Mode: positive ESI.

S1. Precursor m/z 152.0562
152.056 (100%) C5H6N5O+ (precursor), 135.030 (14%) C5H3N4O+ (loss of NH3), 136.018 (2%), 110.034 (2%) C4H4N3O+ (loss of CH2N2), 75.044 (1%), 128.045 (1%),
115.068 (1%), 128.023 (1%), 109.072 (1%), 129.099 (1%), 134.941 (1%), 148.006 (1%),
110.070 (1%), 135.053 (1%), 82.039 (1%) C3H4N3+ (loss of C2H2N2O), 134.042 (1%), 135.099 (1%)
Which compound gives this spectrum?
Ion formula C5H6N5O+; adduct and structure open. Likely class: Imidazopyrimidines. This scan alone may not settle the call. Estimated probability 0.96. Retention time: 0.5 min.

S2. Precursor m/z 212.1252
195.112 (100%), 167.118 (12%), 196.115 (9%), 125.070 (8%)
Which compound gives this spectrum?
Best ion formula, uncertain: C9H19NNaO3+. Another ion of the same compound would help confirm this. Much of the strong signal is not assigned to this ion. Retention time: 0.5 min.

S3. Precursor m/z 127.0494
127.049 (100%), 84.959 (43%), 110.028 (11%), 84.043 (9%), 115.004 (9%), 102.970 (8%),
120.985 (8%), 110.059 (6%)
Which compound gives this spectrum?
Ion formula C5H7N2O2+; adduct and structure open. This scan alone may not settle the call. Retention time: 0.5 min.

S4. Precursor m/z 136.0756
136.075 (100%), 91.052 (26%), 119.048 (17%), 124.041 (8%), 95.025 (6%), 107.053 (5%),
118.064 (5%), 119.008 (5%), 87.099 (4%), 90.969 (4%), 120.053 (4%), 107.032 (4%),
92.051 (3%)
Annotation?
Ion formula C8H10NO+; adduct and structure open. Possibly formed in the source. Retention time: 0.6 min.

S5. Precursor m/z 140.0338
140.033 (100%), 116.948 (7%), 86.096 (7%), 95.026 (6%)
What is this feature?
Best ion formula, uncertain: C6H6NO3+. Retention time: 0.7 min.

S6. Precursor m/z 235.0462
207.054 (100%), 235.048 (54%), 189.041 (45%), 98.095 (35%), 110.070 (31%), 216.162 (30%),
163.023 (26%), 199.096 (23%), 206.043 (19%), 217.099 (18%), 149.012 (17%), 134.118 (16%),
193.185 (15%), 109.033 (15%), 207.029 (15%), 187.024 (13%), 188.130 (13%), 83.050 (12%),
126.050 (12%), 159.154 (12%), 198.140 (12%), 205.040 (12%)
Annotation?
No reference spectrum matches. No confident formula. Precursor loses CH2O2 to 189.041. Small ions: 98.095 C6H12N+, 83.050 C5H7O+. Retention time: 0.7 min.

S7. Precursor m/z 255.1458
238.118 (100%) C11H16N3O3+ (loss of NH3), 167.117 (31%) C9H15N2O+ (loss of C2H4N2O2), 195.113 (24%) C10H15N2O2+ (loss of CH4N2O), 196.112 (23%), 194.128 (19%) C10H16N3O+ (loss of CH3NO2), 239.125 (18%) C11H17N3O3+•,
125.072 (10%), 194.074 (7%), 237.958 (7%), 100.073 (6%), 236.095 (6%), 231.888 (6%),
238.089 (6%), 230.999 (6%), 196.076 (5%), 180.985 (5%), 192.054 (5%), 180.110 (5%),
237.859 (5%), 245.962 (5%), 176.884 (5%), 210.128 (5%)
Which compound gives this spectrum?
Ion formula C11H19N4O3+; adduct and structure open. This scan alone may not settle the call. Estimated probability 0.91. Retention time: 1.3 min.
Candidates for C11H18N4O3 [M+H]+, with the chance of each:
- NC(=O)NCCCC1NC(=O)C2CCCN2C1=O (in silico), p=18%
- other, p=82%

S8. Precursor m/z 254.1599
254.162 (100%) C11H20N5O2+ (precursor), 238.118 (88%), 195.111 (79%) C8H13N5O+•, 137.045 (54%) C5H5N4O+, 167.118 (16%) C9H15N2O+ (loss of C2H5N3O), 236.104 (11%),
210.126 (9%), 122.096 (8%) C8H12N+, 196.105 (7%), 194.127 (6%), 133.086 (6%), 239.126 (6%),
238.087 (5%), 237.938 (5%), 120.080 (5%) C8H10N+, 156.071 (5%), 182.053 (5%), 100.075 (5%) C5H10NO+,
84.082 (5%), 193.110 (5%), 234.947 (5%), 252.151 (4%)
Annotation?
Likely formula C11H19N5O2 ([M+H]+, ion C11H20N5O2+). This scan alone may not settle the call. Estimated probability 0.87. Retention time: 1.3 min.
Candidates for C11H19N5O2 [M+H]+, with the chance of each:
- Verpacamide A, NC(N)=NCCCC1NC(=O)C2CCCN2C1=O, p=41%
- other, p=59%

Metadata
Organism or sample type: Homo sapiens
Mass spectrometer: maXis impact HD
Study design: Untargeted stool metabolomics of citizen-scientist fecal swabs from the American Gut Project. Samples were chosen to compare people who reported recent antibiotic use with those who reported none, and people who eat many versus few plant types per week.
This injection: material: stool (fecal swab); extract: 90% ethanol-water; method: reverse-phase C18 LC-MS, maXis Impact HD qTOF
Project: American Gut Phase 1 - Metabolomics
Accession: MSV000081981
